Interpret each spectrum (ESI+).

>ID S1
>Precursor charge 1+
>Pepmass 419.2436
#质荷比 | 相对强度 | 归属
147.1172 | 0.119 | C11H15+
149.0235 | 0.142 | C8H5O3+
173.1322 | 0.112 | C13H17+
281.2264 | 0.261 | C21H29+ (C3H6O6 lost)
309.2211 | 0.326 | C22H29O+ (C2H6O5 lost)
327.2320 | 1.000 | C22H31O2+ (C2H4O4 lost)
337.2164 | 0.354 | C23H29O2+ (CH6O4 lost)
355.2274 | 0.321 | C23H31O3+ (CH2O2 + H2O lost)
373.2380 | 0.590 | C23H33O4+ (CH2O2 lost)
401.2334 | 0.153 | C24H33O5+ (H2O lost)
ID: [M+H]+ of C24H34O6; a weak lead is CC(C)C1=CC23CCC4C(C)(C(=O)O)CCCC4(C)C2CC1C(C(=O)O)C3C(=O)O or something close to it. RT 4.8 min.
Possible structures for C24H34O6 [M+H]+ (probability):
- CC(C)C1=CC23CCC4C(C)(C(=O)O)CCCC4(C)C2CC1C(C(=O)O)C3C(=O)O, p=0.27
- CC(C)C1=CC23CCC4C(C)(C(=O)O)CCCC4(C)C2CC1C(OC=O)C3C(=O)O, p=0.03
- none of these, p=0.70

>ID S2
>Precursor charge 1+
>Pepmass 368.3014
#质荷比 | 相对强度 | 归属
89.0599 | 1.000 | C4H9O2+ (*CCOCCO)
133.0861 | 0.645 | C6H13O3+ (*CCOCCOCCO)
151.0961 | 0.067 | C6H15O4+ (*OCCOCCOCCO)
177.1126 | 0.126 | C8H17O4+ (*CCOCCOCCOCCO)
195.1233 | 0.038 | 
239.1493 | 0.641 | C10H23O6+ (*OCCOCCOCCOCCOCCO)
276.2039 | 0.095 | 
287.1994 | 0.045 | 
327.1937 | 0.049 | 
351.2747 | 0.260 | C18H39O6+ (NH3 lost)
ID: [M+NH4]+ of C18H38O6, probably 3,6,9,12,15-Pentaoxatricosan-1-ol, CCCCCCCCOCCOCCOCCOCCOCCO. Class: Organooxygen compounds. RT 4.7 min.
Possible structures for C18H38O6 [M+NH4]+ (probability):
- 3,6,9,12,15-Pentaoxatricosan-1-ol, CCCCCCCCOCCOCCOCCOCCOCCO, p=0.70
- none of these, p=0.30

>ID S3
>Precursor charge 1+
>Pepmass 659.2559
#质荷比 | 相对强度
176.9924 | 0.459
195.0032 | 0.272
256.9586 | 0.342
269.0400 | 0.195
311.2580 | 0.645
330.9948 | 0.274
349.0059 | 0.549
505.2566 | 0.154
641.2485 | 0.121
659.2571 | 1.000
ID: No confident formula. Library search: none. RT 4.7 min.

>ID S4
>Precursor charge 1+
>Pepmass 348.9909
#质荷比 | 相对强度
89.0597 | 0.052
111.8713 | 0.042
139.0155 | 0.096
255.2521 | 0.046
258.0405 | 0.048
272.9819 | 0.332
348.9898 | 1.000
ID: [M+Na]+ of C9H18Cl3O4P, probably Tris(1-chloro-2-propyl)phosphate, CC(CCl)OP(=O)(OC(C)CCl)OC(C)CCl. Class: Organic phosphoric acids and derivatives. RT 4.6 min.
Possible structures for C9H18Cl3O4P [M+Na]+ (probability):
- Tris(1-chloro-2-propyl)phosphate, CC(CCl)OP(=O)(OC(C)CCl)OC(C)CCl, p=0.76
- none of these, p=0.24

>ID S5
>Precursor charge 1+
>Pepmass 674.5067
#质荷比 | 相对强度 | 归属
89.0600 | 0.034 | 
99.0805 | 0.034 | 
101.0963 | 0.054 | C6H13O+
115.0754 | 0.131 | C6H11O2+
117.0911 | 1.000 | C6H13O2+
175.1331 | 0.444 | C9H19O3+
233.1751 | 0.153 | C12H25O4+
291.2166 | 0.048 | C15H31O5+
447.3476 | 0.066 | 
ID: [M+NH4]+ of C33H68O12, probably PPG (11), CC(O)COC(C)COC(C)COC(C)COC(C)COC(C)COC(C)COC(C)COC(C)COC(C)COC(C)CO. Class: Organooxygen compounds. RT 4.7 min.
Possible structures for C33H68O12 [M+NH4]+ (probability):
- PPG (11), CC(O)COC(C)COC(C)COC(C)COC(C)COC(C)COC(C)COC(C)COC(C)COC(C)COC(C)CO, p=0.71
- none of these, p=0.29

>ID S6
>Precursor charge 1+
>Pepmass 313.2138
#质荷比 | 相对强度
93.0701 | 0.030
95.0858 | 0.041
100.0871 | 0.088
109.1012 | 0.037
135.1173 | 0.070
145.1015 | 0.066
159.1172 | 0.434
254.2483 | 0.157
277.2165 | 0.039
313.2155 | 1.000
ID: By mass alone: 159.1172 C12H15+, 145.1015 C11H13+, 135.1173 C10H15+, 109.1012 C8H13+, 95.0858 C7H11+, 93.0701 C7H9+. No confident formula. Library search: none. RT 4.8 min.

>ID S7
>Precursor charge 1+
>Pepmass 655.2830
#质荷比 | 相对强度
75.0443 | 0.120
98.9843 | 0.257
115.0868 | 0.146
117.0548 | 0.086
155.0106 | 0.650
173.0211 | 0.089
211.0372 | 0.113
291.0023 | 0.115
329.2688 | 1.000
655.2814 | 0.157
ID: By mass alone: 117.0548 C5H9O3+, 115.0868 C5H11N2O+, 75.0443 C3H7O2+. No confident formula. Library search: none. RT 4.6 min.

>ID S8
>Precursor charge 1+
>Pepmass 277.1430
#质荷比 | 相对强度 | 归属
95.0855 | 0.067 | C7H11+ (C9H10O4 lost)
149.0235 | 1.000 | C8H5O3+ (C8H16O lost)
175.0755 | 0.135 | C11H11O2+ (C5H10O2 lost)
203.0704 | 0.106 | C12H11O3+ (C4H10O lost)
203.1433 | 0.170 | C14H19O+ (C2H2O3 lost)
231.2107 | 0.063 | 
235.1697 | 0.180 | 
241.1960 | 0.042 | 
259.2057 | 0.193 | 
277.1420 | 0.162 | C16H21O4+ precursor
ID: C16H21O4+; most likely C16H20O4 as [M+H]+. No structure assigned. RT 4.6 min.

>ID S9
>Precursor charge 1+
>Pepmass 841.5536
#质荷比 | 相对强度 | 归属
86.0603 | 0.283 | C4H8NO+
112.0871 | 0.158 | C5H10N3+
113.0710 | 0.136 | C5H9N2O+
115.0867 | 0.073 | C5H11N2O+
131.0817 | 0.124 | C5H11N2O2+
158.0928 | 0.084 | C6H12N3O2+
175.1193 | 0.083 | C6H15N4O2+
553.4077 | 0.115 | 
571.4178 | 0.091 | 
841.5517 | 1.000 | C39H73N10O10+ precursor
ID: C39H73N10O10+; most likely C39H72N10O10 as [M+H]+. No structure assigned. Class: Carboxylic acids and derivatives. RT 4.8 min.
Possible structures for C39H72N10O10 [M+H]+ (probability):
- CCCCCCCCCCCCCCCC(=O)NC(CCCN(O)C=O)C(=O)NC(CCCNC(=N)N)C(=O)N(O)CCCC1NC(=O)C(CCCN(O)C=O)NC1=O (in silico), p=0.08
- CC(C)CCCCCCCCCCCCC(=O)NC(CCCN(O)C=O)C(=O)NC(CCCNC(=N)N)C(=O)N(O)CCCC1NC(=O)C(CCCN(O)C=O)NC1=O (in silico), p=0.03
- none of these, p=0.89

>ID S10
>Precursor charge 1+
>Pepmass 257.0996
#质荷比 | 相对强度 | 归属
121.1013 | 0.051 | C9H13+ (C7H4OS lost)
133.1011 | 0.078 | C10H13+ (C6H4OS lost)
199.1121 | 0.125 | C14H15O+ (C2H2S lost)
203.1798 | 0.089 | 
215.1279 | 0.153 | 
221.1899 | 0.051 | 
225.0738 | 0.132 | C15H13S+ (CH4O lost)
239.1431 | 0.077 | 
240.0970 | 1.000 | C16H16S+•
257.0994 | 0.858 | C16H17OS+ precursor
ID: C16H17OS+; most likely C16H16OS as [M+H]+. No structure assigned. A better scan would help confirm this. RT 4.8 min.

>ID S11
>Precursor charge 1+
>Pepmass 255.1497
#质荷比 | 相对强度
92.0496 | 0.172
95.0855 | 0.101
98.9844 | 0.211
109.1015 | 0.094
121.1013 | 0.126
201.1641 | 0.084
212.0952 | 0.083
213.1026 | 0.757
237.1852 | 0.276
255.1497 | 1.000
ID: Neutral losses: C3H6 to 213.1026. By mass alone: 121.1013 C9H13+, 109.1015 C8H13+, 95.0855 C7H11+, 92.0496 C6H6N+. No confident formula. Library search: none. RT 4.6 min.

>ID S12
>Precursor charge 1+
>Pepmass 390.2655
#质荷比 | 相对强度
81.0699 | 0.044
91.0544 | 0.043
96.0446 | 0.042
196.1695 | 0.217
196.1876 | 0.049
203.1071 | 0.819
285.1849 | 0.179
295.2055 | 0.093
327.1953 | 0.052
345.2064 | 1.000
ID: Neutral losses: C2H7N to 345.2064. Ranked ion formulas (unconfirmed): C23H36NO4+ (87% of fragment height). Top candidate: [M+H]+ of C23H35NO4. Under C23H36NO4+: main product ions: 345.2064 C21H29O4+, 327.1953 C21H27O3+, 295.2055 C21H27O+, 285.1849 C19H25O2+, 203.1071 C13H15O2+, 196.1695 C12H22NO+, 96.0446 C5H6NO+, 91.0544 C7H7+, 81.0699 C6H9+. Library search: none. RT 4.7 min.

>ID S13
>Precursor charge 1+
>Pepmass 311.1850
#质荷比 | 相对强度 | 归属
111.0441 | 0.040 | C6H7O2+
153.0546 | 0.083 | C8H9O3+ (C9H18O2 lost)
181.0496 | 0.041 | C9H9O4+ (C8H18O lost)
191.1075 | 0.050 | C12H15O2+ (C5H12O3 lost)
209.1175 | 1.000 | C12H17O3+ (C5H10O2 lost)
237.1124 | 0.876 | C13H17O4+ (C4H10O lost)
255.1228 | 0.215 | C13H19O5+ (C4H8 lost)
293.1749 | 0.080 | C17H25O4+ (H2O lost)
293.2113 | 0.119 | 
311.1847 | 0.095 | C17H27O5+ precursor
ID: C17H27O5+; most likely C17H26O5 as [M+H]+. No structure assigned. RT 4.6 min.

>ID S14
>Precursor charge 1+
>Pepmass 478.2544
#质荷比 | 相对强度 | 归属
75.0443 | 0.037 | 
83.0857 | 0.031 | 
120.9663 | 0.107 | 
164.0089 | 0.036 | 
315.2528 | 0.117 | C18H35O4+ (C2H7NNaO4P lost)
337.2328 | 0.042 | 
355.2458 | 0.037 | 
417.2014 | 0.086 | C18H35NaO7P+ (C2H7NO lost)
435.2122 | 1.000 | C18H37NaO8P+ (C2H5N lost)
478.2544 | 0.392 | C20H42NNaO8P+ precursor
ID: A weak lead: LPE 15:0;O, C20H42NO8P, [M+Na]+. RT 4.6 min.

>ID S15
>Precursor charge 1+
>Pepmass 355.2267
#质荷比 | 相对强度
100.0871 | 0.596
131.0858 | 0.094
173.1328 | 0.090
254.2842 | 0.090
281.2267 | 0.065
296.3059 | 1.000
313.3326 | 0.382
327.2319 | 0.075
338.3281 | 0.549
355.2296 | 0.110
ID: The ion is C23H31O3+. A better scan would help confirm this. Much of the strong signal is not assigned to this ion. RT 4.8 min.

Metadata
Organism or sample type: Amycolatopsis
Acquired on: Q-Exactive
Preparation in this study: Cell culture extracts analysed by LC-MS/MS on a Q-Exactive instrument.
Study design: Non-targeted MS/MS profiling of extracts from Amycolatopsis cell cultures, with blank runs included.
Method: Q-Exactive LC-MS/MS
Material: cell culture extract
Project: Amycolatopsis Extracts
MassIVE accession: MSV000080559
